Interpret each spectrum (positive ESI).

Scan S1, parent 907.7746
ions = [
    (907.773,999,"C57H104NaO6+ (precursor)"),
    (74.097,107),
    (95.086,107,"C7H11+"),
    (67.055,102,"C5H7+"),
    (69.071,96,"C5H9+"),
    (81.071,83,"C6H9+"),
    (603.535,75,"C37H72NaO4+"),
    (83.086,74,"C6H11+"),
    (625.519,74,"C39H70NaO4+"),
    (92.091,32),
    (109.102,27,"C8H13+"),
    (121.102,27,"C9H13+"),
    (606.547,24),
    (135.117,21,"C10H15+"),
    (97.102,21,"C7H13+"),
    (581.990,20),
    (107.087,20,"C8H11+"),
    (93.071,20,"C7H9+"),
    (604.550,19),
    (452.274,18),
    (205.956,18),
    (123.117,17,"C9H15+")
]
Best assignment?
Composition C57H104NaO6+; not identified further. Likely class: Glycerolipids. tR 13.4 min.

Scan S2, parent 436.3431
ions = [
    (149.024,999,"C8H5O3+"),
    (167.034,165,"C8H7O4+"),
    (71.086,153,"C5H11+"),
    (57.071,87,"C4H9+"),
    (88.113,56),
    (150.027,42),
    (279.160,17),
    (113.133,14),
    (324.354,10)
]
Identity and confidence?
Ion C26H46NO4+, likely [M+NH4]+ of C26H42O4; structure open. Likely class: Benzene and substituted derivatives. tR 13.4 min.
Possible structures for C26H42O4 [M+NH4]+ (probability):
Dinonyl phthalate, CCCCCCCCCOC(=O)c1ccccc1C(=O)OCCCCCCCCC: 11%
Octyl decyl phthalate, CCCCCCCCCCOC(=O)c1ccccc1C(=O)OCCCCCCCC: 5%
1-O-heptyl 2-O-undecyl benzene-1,2-dicarboxylate, CCCCCCCCCCCOC(=O)c1ccccc1C(=O)OCCCCCCC: 4%
bis(2-ethylheptyl) benzene-1,2-dicarboxylate, CCCCCC(CC)COC(=O)c1ccccc1C(=O)OCC(CC)CCCCC: 3%
other: 77%

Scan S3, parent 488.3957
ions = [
    (327.254,999,"C19H35O4+"),
    (57.071,500,"C4H9+"),
    (127.112,454,"C8H15O+"),
    (328.257,59),
    (92.091,51),
    (109.102,51,"C8H13+"),
    (146.009,42),
    (366.404,35),
    (71.086,33),
    (207.996,33),
    (72.097,28)
]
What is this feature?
Tentative composition C27H54NO6+. tR 13.7 min.

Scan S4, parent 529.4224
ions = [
    (59.061,999,"C2H7N2+"),
    (71.086,223,"C5H11+"),
    (57.071,199,"C4H9+"),
    (85.102,109,"C6H13+"),
    (101.060,63,"C5H9O2+"),
    (147.065,62,"C6H11O4+"),
    (129.055,61,"C6H9O3+"),
    (88.113,52,"C5H14N+"),
    (92.091,52),
    (311.258,52),
    (111.045,38),
    (415.721,37),
    (163.909,31),
    (386.943,28),
    (241.964,28),
    (54.967,19)
]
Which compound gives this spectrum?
Tentative composition C29H57N2O6+. Another ion of the same compound would help confirm this. tR 13.7 min.

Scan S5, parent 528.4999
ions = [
    (59.061,999),
    (71.086,752,"C5H11+"),
    (57.071,424,"C4H9+"),
    (101.061,285,"C5H9O2+"),
    (85.102,255,"C6H13+"),
    (111.045,228,"C6H7O2+"),
    (311.260,214),
    (147.066,204,"C6H11O4+"),
    (129.055,114,"C6H9O3+"),
    (102.128,89),
    (329.266,77),
    (88.113,66),
    (140.014,60),
    (218.116,59),
    (194.185,55),
    (183.990,51),
    (274.205,51),
    (98.900,50),
    (104.090,46)
]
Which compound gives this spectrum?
Ion C32H66NO4+, likely [M+NH4]+ of C32H62O4; structure open. Likely class: Fatty Acyls. tR 13.5 min.
Possible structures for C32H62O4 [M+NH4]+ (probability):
bis(11-methyldodecyl) hexanedioate, CC(C)CCCCCCCCCCOC(=O)CCCCC(=O)OCCCCCCCCCCC(C)C: 16%
ditridecyl hexanedioate, CCCCCCCCCCCCCOC(=O)CCCCC(=O)OCCCCCCCCCCCCC: 12%
other: 72%

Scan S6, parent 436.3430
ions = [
    (149.023,999,"C8H5O3+"),
    (71.086,160,"C5H11+"),
    (167.035,144,"C8H7O4+"),
    (88.113,100),
    (57.071,73,"C4H9+"),
    (150.027,40),
    (59.061,21),
    (394.747,20),
    (248.028,18),
    (67.916,18),
    (65.914,16)
]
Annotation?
Ion C26H46NO4+, likely [M+NH4]+ of C26H42O4; structure open. Likely class: Benzene and substituted derivatives. tR 13.9 min.
Possible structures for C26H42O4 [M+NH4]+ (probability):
Dinonyl phthalate, CCCCCCCCCOC(=O)c1ccccc1C(=O)OCCCCCCCCC: 11%
Octyl decyl phthalate, CCCCCCCCCCOC(=O)c1ccccc1C(=O)OCCCCCCCC: 5%
1-O-heptyl 2-O-undecyl benzene-1,2-dicarboxylate, CCCCCCCCCCCOC(=O)c1ccccc1C(=O)OCCCCCCC: 4%
bis(2-ethylheptyl) benzene-1,2-dicarboxylate, CCCCCC(CC)COC(=O)c1ccccc1C(=O)OCC(CC)CCCCC: 3%
other: 77%

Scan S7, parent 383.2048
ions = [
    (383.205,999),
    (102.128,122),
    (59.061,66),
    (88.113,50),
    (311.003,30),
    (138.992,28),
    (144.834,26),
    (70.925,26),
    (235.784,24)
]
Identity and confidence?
Tentative composition C18H32NaO7+. This scan alone may not settle the call. tR 13.7 min.

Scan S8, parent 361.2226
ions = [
    (129.019,999,"C5H5O4+"),
    (185.081,416,"C9H13O4+"),
    (301.142,265),
    (139.003,46),
    (111.008,45,"C5H3O3+"),
    (348.771,44),
    (335.866,42),
    (159.086,38),
    (72.927,36),
    (92.090,35),
    (80.949,32),
    (165.913,32),
    (59.061,30),
    (55.920,28)
]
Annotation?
[M+H]+ of C18H32O7, probably Tributyl citrate, CCCCOC(=O)CC(O)(CC(=O)OCCCC)C(=O)OCCCC. Likely class: Carboxylic acids and derivatives. tR 13.6 min.
Possible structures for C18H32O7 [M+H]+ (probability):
Tributyl citrate, CCCCOC(=O)CC(O)(CC(=O)OCCCC)C(=O)OCCCC: 86%
tris(2-methylpropyl) 2-hydroxypropane-1,2,3-tricarboxylate, CC(C)COC(=O)CC(O)(CC(=O)OCC(C)C)C(=O)OCC(C)C: 4%
other: 10%

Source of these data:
Species: Homo sapiens
Study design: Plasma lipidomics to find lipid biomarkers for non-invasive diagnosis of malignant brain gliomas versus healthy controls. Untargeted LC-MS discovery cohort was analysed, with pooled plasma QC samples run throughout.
Material: plasma
Extract: chloroform/methanol (2:1)
Method: positive mode (ESI+)
Project: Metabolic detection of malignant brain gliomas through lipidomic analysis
